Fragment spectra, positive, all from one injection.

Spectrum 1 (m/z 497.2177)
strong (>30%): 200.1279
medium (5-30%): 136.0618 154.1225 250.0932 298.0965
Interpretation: Fragments with one fitting formula: 154.1225 C9H16NO+, 136.0618 C5H6N5+. Ranked ion formulas (unconfirmed): C21H33N6O6S+, score 0.33. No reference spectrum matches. RT 3.3 min.

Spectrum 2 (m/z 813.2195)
strong (>30%): 395.1309 [C14H28KO10+] 441.0787 [C17H22KO11+]
medium (5-30%): 166.9529 233.0789 [C8H18KO5+] 309.0359 341.3118 395.0802 395.1798 [C31H23+] 407.8394 570.0294
weak (<5%): 613.6707
Interpretation: Tentative composition C34H46KO20+. This ion alone may not settle the call. RT 3.6 min.

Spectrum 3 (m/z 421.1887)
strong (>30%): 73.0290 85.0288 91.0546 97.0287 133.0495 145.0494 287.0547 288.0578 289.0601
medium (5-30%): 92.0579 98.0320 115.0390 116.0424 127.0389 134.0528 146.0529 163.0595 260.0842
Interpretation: Fragments with one fitting formula: 145.0494 C6H9O4+, 133.0495 C5H9O4+, 127.0389 C6H7O3+, 115.0390 C5H7O3+, 97.0287 C5H5O2+, 91.0546 C7H7+, 85.0288 C4H5O2+. Possible markers: 91.0546 (benzyl or tropylium). No formula scored well. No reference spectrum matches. RT 3.7 min.

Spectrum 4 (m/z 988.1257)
strong (>30%): 153.0180 [C7H5O4+] 277.0339 [C13H9O7+] 303.0127 633.0724 [C27H21O18+]
medium (5-30%): 82.8746 261.0386 [C13H9O6+] 337.0173 337.2502 337.2859 463.0473
weak (<5%): 109.0285 231.0269 269.8466 623.6522
Interpretation: Tentative composition C41H34NO28+. Class: Tannins. RT 3.8 min.

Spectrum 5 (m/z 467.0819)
strong (>30%): 153.0181 [C7H5O4+] 421.1375
medium (5-30%): 307.1060
weak (<5%): 237.0383 289.0949 297.0605 [C13H13O8+] 305.0299 [C14H9O8+] 439.1493 449.0708 [C20H17O12+ (loss of H2O)]
Interpretation: Ion formula C20H19O13+; adduct and structure open. RT 4.0 min.
Possible structures for C20H20O14 [M+H-H2O]+ (probability): O=C(OCC1OC(OC(=O)c2cc(O)c(O)c(O)c2)C(O)C(O)C1O)c1cc(O)c(O)c(O)c1, p=0.30 | Hamamelitannin, O=C(OCC1OC(O)C(O)(COC(=O)c2cc(O)c(O)c(O)c2)C1O)c1cc(O)c(O)c(O)c1, p=0.09 | not listed, p=0.61

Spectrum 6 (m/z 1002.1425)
strong (>30%): 153.0181 [C7H5O4+] 277.0340 [C13H9O7+] 303.0133
medium (5-30%): 127.0385 [C6H7O3+] 261.0390 [C13H9O6+] 351.0349 [C15H11O10+] 615.0632 [C27H19O17+] 647.0922
weak (<5%): 85.0006 211.8062 262.7414 305.7996 319.0059 415.1901 713.9411
Interpretation: Tentative composition C42H36NO28+. This ion alone may not settle the call. RT 4.0 min.

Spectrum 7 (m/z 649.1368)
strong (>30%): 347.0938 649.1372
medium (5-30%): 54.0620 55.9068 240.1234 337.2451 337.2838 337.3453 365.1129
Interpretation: Tentative composition C27H30NaO17+. RT 4.1 min.

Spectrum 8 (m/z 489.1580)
strong (>30%): 195.0628 [C8H12NaO4+] 317.0840 [C11H18NaO9+] 489.1574 [precursor]
medium (5-30%): 357.0963
Interpretation: Tentative composition C19H30NaO13+. RT 4.2 min.

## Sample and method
Organism: Euphorbia milii var. splendens
Mass spectrometer: Orbitrap Fusion
Material: flower
Setting: botanical garden, adult live plants
Project: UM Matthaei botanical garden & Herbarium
